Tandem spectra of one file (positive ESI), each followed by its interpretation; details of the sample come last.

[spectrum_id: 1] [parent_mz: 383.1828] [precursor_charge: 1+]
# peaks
67.055 19 = C5H7+
69.070 16 = C5H9+
81.070 62 = C6H9+
83.086 12 = C6H11+
95.086 45 = C7H11+
104.071 22
107.086 14 = C8H11+
109.101 41 = C8H13+
119.086 13 = C9H11+
123.117 90
131.086 19
133.065 53 = C9H9O+
143.086 12 = C11H11+
145.101 11
147.080 25 = C10H11O+
173.096 13 = C12H13O+
269.190 18 = C19H25O+
383.182 100 = C21H28NaO5+ (precursor)
Interpretation: Ion C21H28NaO5+, likely [M+Na]+ of C21H28O5; structure open. Confidence 0.76. tR 588 s.

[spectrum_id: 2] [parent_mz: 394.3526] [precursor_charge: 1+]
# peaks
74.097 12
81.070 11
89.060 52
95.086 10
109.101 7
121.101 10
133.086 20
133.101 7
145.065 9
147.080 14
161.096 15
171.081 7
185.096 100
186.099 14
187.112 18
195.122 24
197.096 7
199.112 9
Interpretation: Ion formula C21H48NO5+; adduct and structure open. A better scan would help confirm this. tR 595 s.

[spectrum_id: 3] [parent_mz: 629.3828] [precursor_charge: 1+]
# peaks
74.097 35
81.070 8 = C6H9+
95.086 9 = C7H11+
107.086 9 = C8H11+
109.101 12 = C8H13+
121.101 7
133.101 9
147.080 9 = C10H11O+
149.096 9
185.094 7
187.112 11 = C13H15O+
227.143 7 = C16H19O+
267.175 6 = C19H23O+
269.189 17
313.178 10
315.195 23
331.189 7
629.381 100 = C40H53O6+ (precursor)
Interpretation: Tentative composition C40H53O6+. This ion alone may not settle the call. Confidence 0.70. tR 591 s.

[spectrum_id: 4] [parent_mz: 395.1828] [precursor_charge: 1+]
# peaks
69.071 27 = C5H9+
74.097 30
81.070 59 = C6H9+
93.070 27 = C7H9+
95.086 54 = C7H11+
107.086 25 = C8H11+
109.102 30 = C8H13+
121.101 41
133.101 25
147.080 54 = C10H11O+
173.096 48 = C12H13O+
185.096 100 = C13H13O+
187.112 70 = C13H15O+
197.132 27 = C15H17+
199.112 26 = C14H15O+
201.091 44 = C13H13O2+
215.107 66 = C14H15O2+
218.096 40
Interpretation: Ion C22H28NaO5+, likely [M+Na]+ of C22H28O5; structure open. A better scan would help confirm this. Confidence 0.77. tR 597 s.

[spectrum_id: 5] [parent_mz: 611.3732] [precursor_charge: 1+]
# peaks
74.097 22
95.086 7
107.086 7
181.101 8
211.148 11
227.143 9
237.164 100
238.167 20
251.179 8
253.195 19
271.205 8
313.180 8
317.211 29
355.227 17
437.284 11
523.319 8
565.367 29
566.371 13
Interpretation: Fragments with one fitting formula: 107.086 C8H11+, 95.086 C7H11+. tR 598 s.

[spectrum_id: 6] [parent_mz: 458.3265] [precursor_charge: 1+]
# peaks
57.071 13 = C4H9+
69.071 16 = C5H9+
74.097 100 = C4H12N+
81.070 7 = C6H9+
83.086 6 = C6H11+
93.070 23 = C7H9+
95.086 10 = C7H11+
107.086 14 = C8H11+
109.101 10 = C8H13+
119.086 8 = C9H11+
123.117 6
133.101 7
135.080 20 = C9H11O+
147.080 14 = C10H11O+
147.117 12
153.091 41 = C9H13O2+
207.138 5 = C13H19O2+
458.321 9
Interpretation: Tentative composition C28H44NO4+. Confidence 0.60. tR 604 s.

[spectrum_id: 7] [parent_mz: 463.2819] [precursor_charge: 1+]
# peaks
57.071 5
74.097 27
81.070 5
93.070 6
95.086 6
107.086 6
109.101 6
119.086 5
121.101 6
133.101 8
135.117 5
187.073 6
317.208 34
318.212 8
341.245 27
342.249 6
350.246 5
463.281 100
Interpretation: Fragments with one fitting formula: 119.086 C9H11+, 109.101 C8H13+, 107.086 C8H11+, 95.086 C7H11+, 93.070 C7H9+, 81.070 C6H9+, 74.097 C4H12N+. tR 604 s.

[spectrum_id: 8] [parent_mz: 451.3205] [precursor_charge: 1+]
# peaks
57.071 15 = C4H9+
69.071 9 = C5H9+
74.097 100
75.100 13
81.070 13 = C6H9+
89.060 17
93.070 11 = C7H9+
95.086 16 = C7H11+
107.086 13 = C8H11+
109.102 17 = C8H13+
119.086 10 = C9H11+
121.101 12
133.102 18
135.117 10
147.117 11
159.117 9
173.132 10
451.326 35 = C30H43O3+ (precursor)
Interpretation: Ion formula C30H43O3+; adduct and structure open. Confidence 0.99. tR 593 s.

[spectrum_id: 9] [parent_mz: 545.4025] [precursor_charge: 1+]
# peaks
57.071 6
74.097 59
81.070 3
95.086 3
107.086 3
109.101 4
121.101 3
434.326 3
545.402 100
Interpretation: Tentative composition C33H54NO5+. The selected precursor is its M+1 isotope peak. Confidence 0.76. tR 605 s.

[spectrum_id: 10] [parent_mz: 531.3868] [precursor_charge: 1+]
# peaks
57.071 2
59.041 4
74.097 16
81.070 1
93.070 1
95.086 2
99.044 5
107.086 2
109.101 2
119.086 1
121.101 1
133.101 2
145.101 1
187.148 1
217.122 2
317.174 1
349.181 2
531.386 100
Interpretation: Ion formula C27H56NaO8+; adduct and structure open. This ion alone may not settle the call. tR 589 s.

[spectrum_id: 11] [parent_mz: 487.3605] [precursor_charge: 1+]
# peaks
57.071 9 = C4H9+
69.070 3 = C5H9+
74.097 11
81.070 2 = C6H9+
85.065 4 = C5H9O+
89.060 1
93.070 1 = C7H9+
95.086 2 = C7H11+
107.086 1 = C8H11+
109.101 2 = C8H13+
119.085 1 = C9H11+
121.101 1
121.835 1
133.101 1
135.117 1
175.073 1
305.156 2
487.360 100 = C25H52NaO7+ (precursor)
Interpretation: Ion C25H52NaO7+, likely [M+Na]+ of C25H52O7; structure open. Likely class: Organooxygen compounds. This ion alone may not settle the call. Confidence 0.87. tR 590 s.

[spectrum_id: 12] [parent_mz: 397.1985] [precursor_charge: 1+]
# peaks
81.070 8 = C6H9+
93.070 12 = C7H9+
95.086 7 = C7H11+
105.070 5 = C8H9+
107.049 21 = C7H7O+
107.086 12 = C8H11+
121.101 10
123.117 6
131.086 6
133.065 6 = C9H9O+
147.080 9 = C10H11O+
149.096 100
150.099 8
159.081 6 = C11H11O+
163.112 22 = C11H15O+
187.112 47 = C13H15O+
188.115 7
397.198 6 = C22H30NaO5+ (precursor)
Interpretation: Ion C22H30NaO5+, likely [M+Na]+ of C22H30O5; structure open. A better scan would help confirm this. Confidence 0.74. tR 603 s.

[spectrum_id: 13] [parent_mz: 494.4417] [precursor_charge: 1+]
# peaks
57.071 15 = C4H9+
71.086 4 = C5H11+
74.097 100
75.100 5
81.070 5 = C6H9+
89.060 12
93.070 4 = C7H9+
95.086 6 = C7H11+
107.086 5 = C8H11+
109.101 5 = C8H13+
121.101 5
133.086 5
133.102 5
149.096 11
Interpretation: Tentative composition C27H60NO6+. A better scan would help confirm this. Confidence 0.77. tR 593 s.

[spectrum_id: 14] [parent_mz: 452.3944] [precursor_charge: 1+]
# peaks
57.071 5 = C4H9+
74.097 10
89.060 100
90.064 4
133.086 49
151.097 4 = C6H15O4+
177.112 7
187.112 5
239.149 21 = C10H23O6+
Interpretation: [M+NH4]+ of C24H50O6; a weak lead is CCCCCCCCCCCCCCOCCOCCOCCOCCOCCO or something close to it. Likely class: Organooxygen compounds. Confidence 0.52. tR 608 s.
Chance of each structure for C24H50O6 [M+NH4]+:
CCCCCCCCCCCCCCOCCOCCOCCOCCOCCO, p=0.52
none of these, p=0.48

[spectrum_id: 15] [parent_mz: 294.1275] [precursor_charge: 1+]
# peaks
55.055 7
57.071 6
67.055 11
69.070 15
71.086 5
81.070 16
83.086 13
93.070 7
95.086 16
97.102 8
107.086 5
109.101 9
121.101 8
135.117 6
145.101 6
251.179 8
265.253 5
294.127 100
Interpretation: Fragments with one fitting formula: 109.101 C8H13+, 107.086 C8H11+, 97.102 C7H13+, 95.086 C7H11+, 93.070 C7H9+, 83.086 C6H11+, 81.070 C6H9+. tR 600 s.

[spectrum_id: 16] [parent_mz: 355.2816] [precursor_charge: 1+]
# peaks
69.070 4 = C5H9+
81.070 10 = C6H9+
93.070 9 = C7H9+
95.086 22 = C7H11+
105.070 5 = C8H9+
107.086 18 = C8H11+
109.102 9 = C8H13+
119.086 5 = C9H11+
121.101 19
133.101 5
135.117 19
147.117 6
159.117 4
161.132 4 = C12H17+
187.112 4
211.148 5
253.195 7
355.281 100 = C19H40NaO4+ (precursor)
Interpretation: Tentative composition C19H40NaO4+. This ion alone may not settle the call. Confidence 0.71. tR 595 s.

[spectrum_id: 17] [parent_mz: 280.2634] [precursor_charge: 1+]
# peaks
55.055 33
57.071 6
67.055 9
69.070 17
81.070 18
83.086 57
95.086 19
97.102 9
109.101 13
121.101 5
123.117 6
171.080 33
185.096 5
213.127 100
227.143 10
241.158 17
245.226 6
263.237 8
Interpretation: Ion formula C18H34NO+; adduct and structure open. A better scan would help confirm this. tR 591 s.

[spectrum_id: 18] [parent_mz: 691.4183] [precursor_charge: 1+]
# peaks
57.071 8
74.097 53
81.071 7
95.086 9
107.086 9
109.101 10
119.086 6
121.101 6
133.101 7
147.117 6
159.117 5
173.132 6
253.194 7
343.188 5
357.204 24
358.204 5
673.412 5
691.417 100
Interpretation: Fragments with one fitting formula: 119.086 C9H11+, 109.101 C8H13+, 107.086 C8H11+, 95.086 C7H11+. tR 600 s.

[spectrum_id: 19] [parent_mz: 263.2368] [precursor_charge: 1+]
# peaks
57.071 11 = C4H9+
67.055 74 = C5H7+
69.070 16 = C5H9+
79.055 12 = C6H7+
81.070 100 = C6H9+
83.086 15 = C6H11+
93.070 20 = C7H9+
95.086 96 = C7H11+
107.086 16 = C8H11+
109.101 60 = C8H13+
121.101 18
123.117 27
133.101 13
135.117 11
137.133 11 = C10H17+
147.117 10
245.226 16 = C18H29+ (H2O lost)
263.236 40 = C18H31O+ (precursor)
Interpretation: Ion formula C18H31O+; adduct and structure open. Likely class: Fatty Acyls. Confidence 1.00. tR 594 s.

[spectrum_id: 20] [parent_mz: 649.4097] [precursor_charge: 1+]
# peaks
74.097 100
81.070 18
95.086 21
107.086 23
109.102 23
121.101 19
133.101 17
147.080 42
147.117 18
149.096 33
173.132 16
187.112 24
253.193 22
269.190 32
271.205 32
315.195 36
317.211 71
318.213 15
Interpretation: Fragments with one fitting formula: 147.080 C10H11O+, 109.102 C8H13+, 107.086 C8H11+, 95.086 C7H11+, 81.070 C6H9+, 74.097 C4H12N+. tR 596 s.

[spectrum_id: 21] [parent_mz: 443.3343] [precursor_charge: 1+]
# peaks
60.045 20
69.070 4 = C5H9+
74.097 8
81.070 10 = C6H9+
93.070 6 = C7H9+
95.086 10 = C7H11+
107.086 6 = C8H11+
109.101 9 = C8H13+
119.086 7 = C9H11+
121.101 5
123.117 9
133.101 5
135.117 8
147.117 7
149.132 5 = C11H17+
161.132 8 = C12H17+
271.241 5
443.334 100 = C23H48NaO6+ (precursor)
Interpretation: Ion C23H48NaO6+, likely [M+Na]+ of C23H48O6; structure open. This ion alone may not settle the call. Confidence 0.88. tR 593 s.

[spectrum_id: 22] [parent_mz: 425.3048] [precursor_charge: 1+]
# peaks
57.071 26 = C4H9+
69.070 25 = C5H9+
74.097 100
81.070 40 = C6H9+
93.070 29 = C7H9+
95.086 44 = C7H11+
99.081 22 = C6H11O+
105.070 28 = C8H9+
107.086 31 = C8H11+
109.101 38 = C8H13+
121.101 29
133.101 53
147.117 27
159.117 25
173.133 31
187.112 24 = C13H15O+
407.295 53 = C28H39O2+ (H2O lost)
425.304 35 = C28H41O3+ (precursor)
Interpretation: Ion formula C28H41O3+; adduct and structure open. Confidence 1.00. tR 605 s.

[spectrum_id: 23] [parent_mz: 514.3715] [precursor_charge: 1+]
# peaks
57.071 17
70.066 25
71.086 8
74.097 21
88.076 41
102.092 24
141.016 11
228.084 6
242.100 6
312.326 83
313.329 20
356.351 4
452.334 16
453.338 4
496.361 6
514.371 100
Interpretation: Fragments with one fitting formula: 102.092 C5H12NO+, 88.076 C4H10NO+, 74.097 C4H12N+, 71.086 C5H11+, 70.066 C4H8N+. tR 598 s.

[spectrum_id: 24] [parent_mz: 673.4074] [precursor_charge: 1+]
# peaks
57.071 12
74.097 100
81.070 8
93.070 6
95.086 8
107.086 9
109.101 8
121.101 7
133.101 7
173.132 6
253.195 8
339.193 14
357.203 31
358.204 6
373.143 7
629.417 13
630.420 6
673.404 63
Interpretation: Fragments with one fitting formula: 109.101 C8H13+, 107.086 C8H11+, 95.086 C7H11+, 93.070 C7H9+, 81.070 C6H9+, 74.097 C4H12N+. tR 608 s.

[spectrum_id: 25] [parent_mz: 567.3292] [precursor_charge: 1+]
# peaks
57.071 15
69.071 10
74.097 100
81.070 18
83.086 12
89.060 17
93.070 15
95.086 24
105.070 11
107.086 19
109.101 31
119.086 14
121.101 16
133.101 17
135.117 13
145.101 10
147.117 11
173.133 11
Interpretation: Fragments with one fitting formula: 119.086 C9H11+, 109.101 C8H13+, 107.086 C8H11+, 105.070 C8H9+, 95.086 C7H11+, 93.070 C7H9+, 89.060 C4H9O2+, 83.086 C6H11+, 81.070 C6H9+, 74.097 C4H12N+. tR 596 s.

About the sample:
Source given for the study: environmental samples
MS platform: Q Exactive HF
Preparation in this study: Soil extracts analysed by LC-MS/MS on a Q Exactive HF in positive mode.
Method: positive mode LC-MS/MS, Q Exactive HF
Setting: forest
Material: forest soil
Title: Tuebingen Forest Soil Meta-Metabolome
Repository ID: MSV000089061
